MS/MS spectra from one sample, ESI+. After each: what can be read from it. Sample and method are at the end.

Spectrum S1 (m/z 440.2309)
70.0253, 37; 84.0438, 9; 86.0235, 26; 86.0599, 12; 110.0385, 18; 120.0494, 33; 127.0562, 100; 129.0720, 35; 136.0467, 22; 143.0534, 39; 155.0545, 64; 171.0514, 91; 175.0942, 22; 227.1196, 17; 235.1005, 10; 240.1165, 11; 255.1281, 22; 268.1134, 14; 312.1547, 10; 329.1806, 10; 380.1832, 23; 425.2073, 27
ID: Low-mass fragments fit 86.0599 C4H8NO+, 86.0235 C3H4NO2+, 84.0438 C4H6NO+. Retention time: 126 s.

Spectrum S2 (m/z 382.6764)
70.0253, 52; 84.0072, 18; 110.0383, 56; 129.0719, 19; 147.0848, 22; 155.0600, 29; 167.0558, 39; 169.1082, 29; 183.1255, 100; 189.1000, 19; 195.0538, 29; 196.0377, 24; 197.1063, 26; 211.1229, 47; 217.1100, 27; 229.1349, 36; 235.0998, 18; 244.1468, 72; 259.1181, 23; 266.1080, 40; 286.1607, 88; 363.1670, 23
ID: Low-mass fragments fit 169.1082 C7H13N4O+. Retention time: 116 s.

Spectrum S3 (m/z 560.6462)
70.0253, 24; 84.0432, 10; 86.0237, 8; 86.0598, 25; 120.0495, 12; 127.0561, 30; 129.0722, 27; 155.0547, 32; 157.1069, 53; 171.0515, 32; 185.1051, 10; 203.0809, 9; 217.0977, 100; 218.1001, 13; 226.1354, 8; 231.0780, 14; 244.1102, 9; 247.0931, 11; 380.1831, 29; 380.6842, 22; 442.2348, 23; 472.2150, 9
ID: Low-mass fragments fit 86.0598 C4H8NO+, 86.0237 C3H4NO2+. Retention time: 130 s.

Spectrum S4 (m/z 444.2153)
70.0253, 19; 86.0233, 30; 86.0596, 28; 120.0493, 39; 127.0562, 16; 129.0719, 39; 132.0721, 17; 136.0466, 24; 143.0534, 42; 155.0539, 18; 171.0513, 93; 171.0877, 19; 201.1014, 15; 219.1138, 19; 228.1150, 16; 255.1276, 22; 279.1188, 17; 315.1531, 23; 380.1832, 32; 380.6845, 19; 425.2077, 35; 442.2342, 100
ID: Low-mass fragments fit 86.0596 C4H8NO+, 86.0233 C3H4NO2+. Retention time: 127 s.

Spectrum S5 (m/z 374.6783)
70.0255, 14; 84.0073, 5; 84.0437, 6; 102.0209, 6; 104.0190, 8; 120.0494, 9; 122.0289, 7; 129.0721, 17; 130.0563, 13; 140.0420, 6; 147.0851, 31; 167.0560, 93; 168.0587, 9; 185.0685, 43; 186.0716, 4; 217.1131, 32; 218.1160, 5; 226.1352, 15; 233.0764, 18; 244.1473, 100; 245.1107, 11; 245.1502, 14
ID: Low-mass fragments fit 84.0437 C4H6NO+, 84.0073 C3H2NO2+. Retention time: 154 s.

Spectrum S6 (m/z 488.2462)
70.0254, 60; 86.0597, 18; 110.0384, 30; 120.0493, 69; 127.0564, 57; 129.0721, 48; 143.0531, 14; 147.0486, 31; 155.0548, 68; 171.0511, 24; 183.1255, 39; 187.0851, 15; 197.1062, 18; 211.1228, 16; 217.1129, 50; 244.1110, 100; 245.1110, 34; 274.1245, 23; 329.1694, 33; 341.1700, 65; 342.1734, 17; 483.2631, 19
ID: Low-mass fragments fit 86.0597 C4H8NO+. Retention time: 132 s.

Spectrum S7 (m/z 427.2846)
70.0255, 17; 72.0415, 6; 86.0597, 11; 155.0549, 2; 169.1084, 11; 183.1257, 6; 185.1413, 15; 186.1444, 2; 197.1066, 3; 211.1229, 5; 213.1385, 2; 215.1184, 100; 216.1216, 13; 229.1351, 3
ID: Low-mass fragments fit 169.1084 C7H13N4O+, 86.0597 C4H8NO+. Retention time: 157 s.

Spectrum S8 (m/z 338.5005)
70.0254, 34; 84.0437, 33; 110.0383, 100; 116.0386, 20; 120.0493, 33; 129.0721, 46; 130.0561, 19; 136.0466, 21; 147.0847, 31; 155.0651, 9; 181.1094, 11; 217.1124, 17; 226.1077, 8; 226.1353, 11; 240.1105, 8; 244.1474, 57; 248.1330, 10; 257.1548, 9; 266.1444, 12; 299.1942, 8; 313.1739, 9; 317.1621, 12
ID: Low-mass fragments fit 84.0437 C4H6NO+. Commonly read as 84.0437 (glutamate or glutamine fragment), though other structures fit. Retention time: 139 s.

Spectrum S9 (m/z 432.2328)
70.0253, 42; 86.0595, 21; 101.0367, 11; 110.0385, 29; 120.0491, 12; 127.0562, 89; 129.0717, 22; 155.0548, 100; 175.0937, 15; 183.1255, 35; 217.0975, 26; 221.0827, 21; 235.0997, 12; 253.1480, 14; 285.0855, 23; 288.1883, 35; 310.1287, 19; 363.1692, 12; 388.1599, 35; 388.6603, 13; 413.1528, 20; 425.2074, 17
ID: Low-mass fragments fit 86.0595 C4H8NO+. Retention time: 127 s.

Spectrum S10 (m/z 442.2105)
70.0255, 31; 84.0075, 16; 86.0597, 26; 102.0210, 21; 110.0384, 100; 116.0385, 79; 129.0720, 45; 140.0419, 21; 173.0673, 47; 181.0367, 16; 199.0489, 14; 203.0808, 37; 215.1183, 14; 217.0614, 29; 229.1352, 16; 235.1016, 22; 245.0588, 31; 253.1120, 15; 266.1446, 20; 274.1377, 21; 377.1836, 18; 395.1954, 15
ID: Low-mass fragments fit 86.0597 C4H8NO+, 84.0075 C3H2NO2+. Retention time: 152 s.

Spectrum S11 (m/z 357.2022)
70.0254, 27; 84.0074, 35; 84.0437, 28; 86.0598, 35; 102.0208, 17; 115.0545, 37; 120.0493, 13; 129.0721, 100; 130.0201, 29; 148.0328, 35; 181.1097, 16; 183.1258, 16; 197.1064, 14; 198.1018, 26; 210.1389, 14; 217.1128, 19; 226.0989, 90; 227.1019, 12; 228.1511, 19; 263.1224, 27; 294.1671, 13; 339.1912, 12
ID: Losses from the precursor: H2O to 339.1912. Low-mass fragments fit 115.0545 C9H7+, 86.0598 C4H8NO+, 84.0437 C4H6NO+, 84.0074 C3H2NO2+. Commonly read as 84.0437 (glutamate or glutamine fragment), though other structures fit. Retention time: 136 s.

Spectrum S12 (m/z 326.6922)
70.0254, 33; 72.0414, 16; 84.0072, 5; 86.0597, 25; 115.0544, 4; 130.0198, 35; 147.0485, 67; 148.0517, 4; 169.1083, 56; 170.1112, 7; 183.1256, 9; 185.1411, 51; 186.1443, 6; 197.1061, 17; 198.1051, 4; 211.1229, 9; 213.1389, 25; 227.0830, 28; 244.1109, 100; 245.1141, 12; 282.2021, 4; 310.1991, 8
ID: Low-mass fragments fit 86.0597 C4H8NO+, 84.0072 C3H2NO2+. Retention time: 160 s.

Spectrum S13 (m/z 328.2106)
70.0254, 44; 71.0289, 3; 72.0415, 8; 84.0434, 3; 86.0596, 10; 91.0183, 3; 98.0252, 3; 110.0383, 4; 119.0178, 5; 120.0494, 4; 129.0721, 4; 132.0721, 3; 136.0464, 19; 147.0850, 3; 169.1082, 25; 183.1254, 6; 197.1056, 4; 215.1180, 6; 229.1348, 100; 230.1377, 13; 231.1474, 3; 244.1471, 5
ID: Low-mass fragments fit 169.1082 C7H13N4O+, 86.0596 C4H8NO+. Retention time: 122 s.

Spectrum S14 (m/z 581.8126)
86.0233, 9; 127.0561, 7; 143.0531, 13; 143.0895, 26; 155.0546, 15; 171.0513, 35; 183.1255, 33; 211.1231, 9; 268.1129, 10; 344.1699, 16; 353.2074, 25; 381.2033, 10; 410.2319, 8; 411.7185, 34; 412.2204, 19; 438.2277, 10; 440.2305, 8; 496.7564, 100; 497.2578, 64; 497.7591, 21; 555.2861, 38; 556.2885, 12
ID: Low-mass fragments fit 86.0233 C3H4NO2+. Retention time: 147 s.

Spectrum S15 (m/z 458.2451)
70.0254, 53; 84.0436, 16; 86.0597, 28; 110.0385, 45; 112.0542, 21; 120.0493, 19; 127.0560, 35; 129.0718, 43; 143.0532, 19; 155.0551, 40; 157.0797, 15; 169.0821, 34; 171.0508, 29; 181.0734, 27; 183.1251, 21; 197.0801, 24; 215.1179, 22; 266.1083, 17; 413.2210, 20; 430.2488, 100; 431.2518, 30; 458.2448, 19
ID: Losses from the precursor: CO to 430.2488, CH3NO to 413.2210. Low-mass fragments fit 86.0597 C4H8NO+, 84.0436 C4H6NO+. Commonly read as 84.0436 (glutamate or glutamine fragment), though other structures fit. Retention time: 138 s.

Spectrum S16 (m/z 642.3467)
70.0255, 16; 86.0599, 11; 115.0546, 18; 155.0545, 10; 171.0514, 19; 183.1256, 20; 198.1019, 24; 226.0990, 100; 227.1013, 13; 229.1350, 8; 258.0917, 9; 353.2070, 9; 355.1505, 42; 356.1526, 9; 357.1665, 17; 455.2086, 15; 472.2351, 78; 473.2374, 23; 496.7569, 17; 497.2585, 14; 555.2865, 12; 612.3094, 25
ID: Low-mass fragments fit 115.0546 C9H7+, 86.0599 C4H8NO+. Retention time: 156 s.

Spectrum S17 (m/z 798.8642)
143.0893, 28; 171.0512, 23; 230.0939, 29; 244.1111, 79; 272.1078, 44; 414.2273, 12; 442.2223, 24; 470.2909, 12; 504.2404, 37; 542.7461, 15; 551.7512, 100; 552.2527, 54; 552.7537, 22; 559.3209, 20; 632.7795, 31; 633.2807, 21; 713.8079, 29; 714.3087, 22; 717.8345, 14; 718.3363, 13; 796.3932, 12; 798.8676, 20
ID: No confident match or formula. Retention time: 131 s.

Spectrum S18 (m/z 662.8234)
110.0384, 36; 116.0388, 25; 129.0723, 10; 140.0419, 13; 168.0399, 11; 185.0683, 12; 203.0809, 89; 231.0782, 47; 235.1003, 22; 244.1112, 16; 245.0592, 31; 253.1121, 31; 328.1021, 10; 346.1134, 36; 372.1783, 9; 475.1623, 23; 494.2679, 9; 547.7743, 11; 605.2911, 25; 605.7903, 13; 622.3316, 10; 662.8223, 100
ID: Low-mass fragments fit 168.0399 C6H6N3O3+. Retention time: 152 s.

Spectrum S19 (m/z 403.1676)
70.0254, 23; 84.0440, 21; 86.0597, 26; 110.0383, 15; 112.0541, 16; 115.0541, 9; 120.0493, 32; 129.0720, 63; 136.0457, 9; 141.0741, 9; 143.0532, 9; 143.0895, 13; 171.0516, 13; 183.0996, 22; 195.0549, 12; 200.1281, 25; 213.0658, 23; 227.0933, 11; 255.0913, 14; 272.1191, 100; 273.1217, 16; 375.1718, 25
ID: Losses from the precursor: CO to 375.1718. Low-mass fragments fit 115.0541 C9H7+, 86.0597 C4H8NO+, 84.0440 C4H6NO+. Commonly read as 84.0440 (glutamate or glutamine fragment), though other structures fit. Retention time: 142 s.

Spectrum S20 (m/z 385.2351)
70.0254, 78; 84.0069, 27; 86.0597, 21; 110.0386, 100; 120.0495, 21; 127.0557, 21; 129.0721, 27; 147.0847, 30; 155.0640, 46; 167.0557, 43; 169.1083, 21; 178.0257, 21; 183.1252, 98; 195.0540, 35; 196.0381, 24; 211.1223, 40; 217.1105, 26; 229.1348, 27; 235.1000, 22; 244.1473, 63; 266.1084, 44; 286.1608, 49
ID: Low-mass fragments fit 169.1083 C7H13N4O+, 86.0597 C4H8NO+. Retention time: 117 s.

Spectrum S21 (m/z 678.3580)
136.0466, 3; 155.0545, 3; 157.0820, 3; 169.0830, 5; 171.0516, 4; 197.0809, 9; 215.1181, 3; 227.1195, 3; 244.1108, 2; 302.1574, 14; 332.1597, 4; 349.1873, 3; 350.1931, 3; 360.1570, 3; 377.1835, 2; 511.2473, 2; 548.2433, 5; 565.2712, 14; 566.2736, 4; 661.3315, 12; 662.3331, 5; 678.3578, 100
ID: Losses from the precursor: NH3 to 661.3315. Retention time: 126 s.

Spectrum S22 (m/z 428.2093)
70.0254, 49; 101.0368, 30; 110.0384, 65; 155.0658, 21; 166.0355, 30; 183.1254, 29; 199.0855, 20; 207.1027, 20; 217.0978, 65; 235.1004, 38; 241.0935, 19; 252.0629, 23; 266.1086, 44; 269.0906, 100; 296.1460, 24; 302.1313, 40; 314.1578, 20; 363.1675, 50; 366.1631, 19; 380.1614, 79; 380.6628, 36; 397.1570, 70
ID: Likely calcium adduct ion: CaC17H39NO6Cl+. Retention time: 136 s.

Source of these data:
Sample origin: Paenibacillus
Instrument: impact HD
Study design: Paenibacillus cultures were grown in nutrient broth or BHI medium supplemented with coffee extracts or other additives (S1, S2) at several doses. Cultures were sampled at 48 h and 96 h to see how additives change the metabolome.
This injection: treatment: coffee extract; time: 48 h; material: bacterial culture extract; medium: BHI
Title: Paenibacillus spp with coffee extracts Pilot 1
Keywords: Paenibacillus, Coffee
